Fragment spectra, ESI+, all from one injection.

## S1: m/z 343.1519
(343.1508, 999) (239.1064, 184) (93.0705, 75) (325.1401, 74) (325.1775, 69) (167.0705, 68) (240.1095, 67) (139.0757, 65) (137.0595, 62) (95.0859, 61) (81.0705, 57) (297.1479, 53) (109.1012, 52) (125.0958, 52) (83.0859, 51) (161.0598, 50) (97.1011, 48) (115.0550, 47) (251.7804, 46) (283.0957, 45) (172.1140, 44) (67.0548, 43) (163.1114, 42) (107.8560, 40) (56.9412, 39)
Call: Mass differences fit CH2O2 to 297.1479. Tentative composition C18H24NaO5+. Another ion of the same compound would help confirm this. (p = 0.69). Eluted at 244 s.

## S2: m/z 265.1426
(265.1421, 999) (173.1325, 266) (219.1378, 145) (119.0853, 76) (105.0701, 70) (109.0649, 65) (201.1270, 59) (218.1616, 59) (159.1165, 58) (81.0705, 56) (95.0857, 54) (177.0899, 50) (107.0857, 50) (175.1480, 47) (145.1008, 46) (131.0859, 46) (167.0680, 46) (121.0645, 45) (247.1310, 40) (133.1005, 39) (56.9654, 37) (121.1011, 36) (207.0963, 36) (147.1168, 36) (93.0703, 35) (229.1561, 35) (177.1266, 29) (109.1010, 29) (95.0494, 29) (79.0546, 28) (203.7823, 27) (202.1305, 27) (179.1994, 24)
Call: Mass differences fit CH2O2 to 219.1378, CH2O2 + H2O to 201.1270, C5H8O4 to 133.1005, C6H10O4 to 119.0853. Small ions: 173.1325 C13H17+, 119.0853 C9H11+, 109.0649 C7H9O+, 105.0701 C8H9+, 95.0857 C7H11+. Formula candidates: C15H21O4+, score 0.82. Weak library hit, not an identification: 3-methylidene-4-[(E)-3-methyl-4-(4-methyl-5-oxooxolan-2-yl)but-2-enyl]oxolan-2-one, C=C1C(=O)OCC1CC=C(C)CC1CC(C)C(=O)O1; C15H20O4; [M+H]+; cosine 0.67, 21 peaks. Eluted at 244 s.

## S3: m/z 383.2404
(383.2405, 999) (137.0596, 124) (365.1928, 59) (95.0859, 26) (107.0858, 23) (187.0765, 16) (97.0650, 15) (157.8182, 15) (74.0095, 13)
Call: Small ions: 107.0858 C8H11+, 97.0650 C6H9O+, 95.0859 C7H11+. No formula scored well. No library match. Eluted at 245 s.

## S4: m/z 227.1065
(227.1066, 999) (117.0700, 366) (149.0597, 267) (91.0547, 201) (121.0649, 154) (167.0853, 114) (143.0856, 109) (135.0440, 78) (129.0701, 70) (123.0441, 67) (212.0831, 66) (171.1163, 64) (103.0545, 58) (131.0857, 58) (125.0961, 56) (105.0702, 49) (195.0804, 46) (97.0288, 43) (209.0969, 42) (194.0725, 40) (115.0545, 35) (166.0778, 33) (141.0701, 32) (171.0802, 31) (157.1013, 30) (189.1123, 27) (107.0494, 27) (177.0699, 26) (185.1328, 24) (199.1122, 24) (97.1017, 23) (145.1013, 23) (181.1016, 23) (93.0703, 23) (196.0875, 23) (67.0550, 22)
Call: Mass differences fit H2O to 209.0969, CH4O to 195.0804, C2H4O2 to 167.0853, C6H6 to 149.0597. [M+H]+ of C15H14O2; best candidate, uncertain: Pinosylvin methyl ether, COc1cc(O)cc(C=Cc2ccccc2)c1. (p = 0.64). Eluted at 245 s.
Structure candidates for C15H14O2 [M+H]+, most likely first: Pinosylvin methyl ether, COc1cc(O)cc(C=Cc2ccccc2)c1 64%; C=C1C(OC)=CC(=O)C1C=Cc1ccccc1 4%; 5-methoxy-2-[(E)-2-phenylethenyl]phenol, COc1ccc(C=Cc2ccccc2)c(O)c1 3%; none of these 29%

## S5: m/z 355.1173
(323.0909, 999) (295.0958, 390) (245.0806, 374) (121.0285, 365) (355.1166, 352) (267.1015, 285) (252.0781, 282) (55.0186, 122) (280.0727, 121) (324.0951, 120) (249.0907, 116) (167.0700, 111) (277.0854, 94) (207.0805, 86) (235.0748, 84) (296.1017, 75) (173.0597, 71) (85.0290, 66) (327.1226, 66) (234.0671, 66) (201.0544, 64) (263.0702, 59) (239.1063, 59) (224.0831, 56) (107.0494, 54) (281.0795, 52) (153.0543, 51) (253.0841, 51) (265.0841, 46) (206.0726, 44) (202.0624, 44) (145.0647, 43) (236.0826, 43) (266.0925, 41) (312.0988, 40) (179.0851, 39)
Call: Mass differences fit CH4O to 323.0909, C2H4O2 to 295.0958. Likely formula C20H18O6 ([M+H]+, ion C20H19O6+). (p = 0.75). Eluted at 245 s.
Structure candidates for C20H18O6 [M+H]+, most likely first: COC1=C(c2ccc(O)cc2)C2(CO2)C(OC)(c2ccc(O)cc2)C1=O 8%; 3-Hydroxyterphenyllin, COc1cc(-c2ccc(O)cc2)c(OC)c(O)c1-c1ccc(O)c(O)c1 3%; none of these 89%

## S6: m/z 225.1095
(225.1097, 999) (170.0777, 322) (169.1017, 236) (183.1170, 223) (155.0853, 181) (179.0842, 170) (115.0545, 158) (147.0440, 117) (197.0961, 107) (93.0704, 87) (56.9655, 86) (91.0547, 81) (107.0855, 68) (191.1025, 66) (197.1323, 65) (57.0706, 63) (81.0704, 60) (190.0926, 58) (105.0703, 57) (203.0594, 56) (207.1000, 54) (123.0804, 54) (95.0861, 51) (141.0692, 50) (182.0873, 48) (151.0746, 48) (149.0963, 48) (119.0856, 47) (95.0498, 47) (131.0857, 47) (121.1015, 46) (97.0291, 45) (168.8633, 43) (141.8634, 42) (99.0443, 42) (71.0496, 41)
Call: Mass differences fit H2O to 207.1000. Tentative composition C10H18NaO4+. Another ion of the same compound would help confirm this. Eluted at 247 s.

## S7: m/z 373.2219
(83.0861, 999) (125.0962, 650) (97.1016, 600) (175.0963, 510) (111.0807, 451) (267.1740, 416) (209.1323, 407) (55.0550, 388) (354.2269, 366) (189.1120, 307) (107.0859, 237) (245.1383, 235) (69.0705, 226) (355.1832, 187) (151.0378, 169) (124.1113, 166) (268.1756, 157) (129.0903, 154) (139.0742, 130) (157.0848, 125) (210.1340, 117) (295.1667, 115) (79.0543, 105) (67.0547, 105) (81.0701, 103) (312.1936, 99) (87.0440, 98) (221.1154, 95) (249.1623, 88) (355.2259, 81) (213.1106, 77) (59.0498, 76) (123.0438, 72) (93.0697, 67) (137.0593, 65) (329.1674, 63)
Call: Tentative composition C19H33O7+. (p = 0.88). Eluted at 248 s.

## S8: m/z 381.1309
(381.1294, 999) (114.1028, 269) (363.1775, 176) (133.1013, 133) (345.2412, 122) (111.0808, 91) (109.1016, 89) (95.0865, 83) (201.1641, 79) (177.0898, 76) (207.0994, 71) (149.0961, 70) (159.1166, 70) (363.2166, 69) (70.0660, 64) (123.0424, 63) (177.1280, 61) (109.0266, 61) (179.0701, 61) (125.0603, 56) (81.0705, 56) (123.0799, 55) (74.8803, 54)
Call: Small ions: 149.0961 C10H13O+, 133.1013 C10H13+, 114.1028 C5H12N3+, 111.0808 C7H11O+, 109.1016 C8H13+. No formula scored well. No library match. Eluted at 250 s.

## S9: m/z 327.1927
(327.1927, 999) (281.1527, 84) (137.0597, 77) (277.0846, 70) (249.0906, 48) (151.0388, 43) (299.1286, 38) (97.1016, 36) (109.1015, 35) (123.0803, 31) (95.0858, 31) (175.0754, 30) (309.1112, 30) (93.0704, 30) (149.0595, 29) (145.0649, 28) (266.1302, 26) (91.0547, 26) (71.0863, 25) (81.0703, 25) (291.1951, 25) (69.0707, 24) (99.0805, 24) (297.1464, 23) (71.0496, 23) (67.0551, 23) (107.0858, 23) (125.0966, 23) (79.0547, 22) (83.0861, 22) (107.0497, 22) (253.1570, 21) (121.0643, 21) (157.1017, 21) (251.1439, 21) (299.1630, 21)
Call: Mass differences fit C2H4 to 299.1630. Tentative composition C19H28NaO3+. (p = 0.66). Eluted at 251 s.

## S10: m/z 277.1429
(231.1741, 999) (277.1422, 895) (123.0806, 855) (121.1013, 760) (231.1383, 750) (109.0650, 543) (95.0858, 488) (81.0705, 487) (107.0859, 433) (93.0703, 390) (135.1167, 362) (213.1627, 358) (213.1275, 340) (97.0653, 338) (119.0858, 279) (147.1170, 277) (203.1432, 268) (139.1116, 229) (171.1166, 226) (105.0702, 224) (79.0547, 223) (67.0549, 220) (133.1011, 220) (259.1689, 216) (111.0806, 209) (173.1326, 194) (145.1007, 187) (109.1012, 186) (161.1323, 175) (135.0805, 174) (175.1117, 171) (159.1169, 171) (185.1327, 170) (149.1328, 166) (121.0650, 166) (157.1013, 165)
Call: Mass differences fit CH2O2 to 231.1383, CH2O2 + H2O to 213.1275, C2H2O3 to 203.1432, C5H8O4 to 145.1007. Ion formula C16H21O4+; adduct and structure open. A better scan would help confirm this. (p = 0.93). Eluted at 251 s.

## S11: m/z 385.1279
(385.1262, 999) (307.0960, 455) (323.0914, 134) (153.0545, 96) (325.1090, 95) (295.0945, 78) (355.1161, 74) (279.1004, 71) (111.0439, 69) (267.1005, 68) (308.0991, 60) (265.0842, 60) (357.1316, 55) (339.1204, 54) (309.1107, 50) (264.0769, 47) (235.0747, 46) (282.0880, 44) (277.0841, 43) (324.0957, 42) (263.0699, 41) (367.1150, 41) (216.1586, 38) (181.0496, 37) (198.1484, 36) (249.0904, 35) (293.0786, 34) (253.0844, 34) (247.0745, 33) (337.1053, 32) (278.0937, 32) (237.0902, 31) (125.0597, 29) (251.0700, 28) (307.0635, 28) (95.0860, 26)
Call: Small ions: 153.0545 C8H9O3+, 125.0597 C7H9O2+, 111.0439 C6H7O2+, 95.0860 C7H11+. No formula scored well. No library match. Eluted at 252 s.

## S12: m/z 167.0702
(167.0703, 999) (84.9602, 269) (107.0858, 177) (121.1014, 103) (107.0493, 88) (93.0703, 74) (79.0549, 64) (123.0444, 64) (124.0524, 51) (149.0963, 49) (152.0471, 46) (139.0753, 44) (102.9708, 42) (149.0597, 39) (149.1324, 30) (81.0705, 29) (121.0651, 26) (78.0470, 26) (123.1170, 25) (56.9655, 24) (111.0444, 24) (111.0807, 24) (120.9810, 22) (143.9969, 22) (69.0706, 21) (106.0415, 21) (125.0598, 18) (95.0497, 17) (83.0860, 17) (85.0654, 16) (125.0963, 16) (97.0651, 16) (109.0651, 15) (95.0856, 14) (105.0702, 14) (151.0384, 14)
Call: Mass differences fit H2O to 149.0597, CO to 139.0753, C2H4O2 to 107.0493, C2H2O3 to 93.0703. Ion formula C9H11O3+; adduct and structure open. (p = 0.99). Eluted at 253 s.
Structure candidates, most likely first: COc1cc(CO)cc(OC)c1O as [M+H-H2O]+ 6%; 2,4-Dimethoxybenzaldehyde, COc1ccc(C=O)c(OC)c1 as [M+H]+ 4%; none of these 90%

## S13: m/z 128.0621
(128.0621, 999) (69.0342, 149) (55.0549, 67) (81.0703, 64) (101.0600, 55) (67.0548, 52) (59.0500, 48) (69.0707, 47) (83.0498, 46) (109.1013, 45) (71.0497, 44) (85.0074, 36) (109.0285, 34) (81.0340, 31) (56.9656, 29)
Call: Small ions: 67.0548 C5H7+. No formula scored well. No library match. Eluted at 253 s.

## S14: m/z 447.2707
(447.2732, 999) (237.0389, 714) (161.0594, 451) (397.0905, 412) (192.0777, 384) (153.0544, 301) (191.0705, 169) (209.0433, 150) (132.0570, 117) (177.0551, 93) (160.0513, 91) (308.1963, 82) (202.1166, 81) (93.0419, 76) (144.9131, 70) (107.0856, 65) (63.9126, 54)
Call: Likely formula C24H40O6 ([M+Na]+, ion C24H40NaO6+). A better scan would help confirm this. (p = 0.89). Eluted at 255 s.

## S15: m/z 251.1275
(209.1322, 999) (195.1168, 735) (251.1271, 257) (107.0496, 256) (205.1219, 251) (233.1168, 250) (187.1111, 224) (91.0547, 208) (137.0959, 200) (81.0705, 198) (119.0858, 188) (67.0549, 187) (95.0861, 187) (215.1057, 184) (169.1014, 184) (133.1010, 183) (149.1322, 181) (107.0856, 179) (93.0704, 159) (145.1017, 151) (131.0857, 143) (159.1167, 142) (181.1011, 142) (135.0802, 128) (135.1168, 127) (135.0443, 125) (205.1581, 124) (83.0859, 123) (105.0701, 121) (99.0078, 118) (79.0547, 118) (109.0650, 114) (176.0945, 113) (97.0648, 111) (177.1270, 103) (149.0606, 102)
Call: Mass differences fit H2O to 233.1168, CH2O2 to 205.1219, CH2O2 + H2O to 187.1111, C5H8O4 to 119.0858. Likely formula C14H18O4 ([M+H]+, ion C14H19O4+). (p = 0.82). Eluted at 256 s.

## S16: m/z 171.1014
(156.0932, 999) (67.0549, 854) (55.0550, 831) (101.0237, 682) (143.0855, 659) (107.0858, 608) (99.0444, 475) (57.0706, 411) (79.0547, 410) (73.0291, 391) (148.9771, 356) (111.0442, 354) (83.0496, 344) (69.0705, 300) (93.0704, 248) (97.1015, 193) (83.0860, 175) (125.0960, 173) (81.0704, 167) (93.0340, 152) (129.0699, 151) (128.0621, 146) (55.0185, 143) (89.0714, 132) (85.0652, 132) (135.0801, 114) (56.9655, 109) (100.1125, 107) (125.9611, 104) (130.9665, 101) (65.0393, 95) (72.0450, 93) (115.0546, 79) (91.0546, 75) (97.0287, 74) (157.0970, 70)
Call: Mass differences fit 2 H2O to 135.0801, CH2O2 to 125.0960, CH2O2 + H2O to 107.0858, C2H2O3 to 97.1015. Likely formula C9H14O3 ([M+H]+, ion C9H15O3+). (p = 0.80). Eluted at 257 s.

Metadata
Mass spectrometer: Q Exactive
Study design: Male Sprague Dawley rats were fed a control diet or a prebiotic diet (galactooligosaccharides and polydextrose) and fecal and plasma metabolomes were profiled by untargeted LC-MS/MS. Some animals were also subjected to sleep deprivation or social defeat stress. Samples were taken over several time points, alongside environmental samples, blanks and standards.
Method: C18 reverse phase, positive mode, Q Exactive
Run type: blank
Project: ONR Primary - Stool and Plasma
